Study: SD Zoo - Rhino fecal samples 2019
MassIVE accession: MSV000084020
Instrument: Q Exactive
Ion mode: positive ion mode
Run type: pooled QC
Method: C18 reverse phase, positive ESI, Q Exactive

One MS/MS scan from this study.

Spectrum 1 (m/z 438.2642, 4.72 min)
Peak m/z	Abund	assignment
55.9845	4
93.0703	7	C7H9+
103.0543	6	C8H7+
107.0491	8	C7H7O+
116.0894	5
119.0680	4
144.1018	10	C7H14NO2+
247.1689	5	C16H23O2+
272.2020	8
290.2120	9	C18H28NO2+
420.2511	24
438.2645	100	C27H36NO4+ precursor
Call: Ion formula probably C27H36NO4+. Estimated probability 0.85.
Structure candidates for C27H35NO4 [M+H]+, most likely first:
- CC=CC1C(C(=O)C2C(=O)NCC(c3ccc(O)cc3)C2O)C=C(C)C2CCC(C)CC21: 0.22
- O=C(CCc1ccc(OCCCCCC2CCCCC2)cc1)Nc1cccc(C(=O)O)c1: 0.04
- something else: 0.74
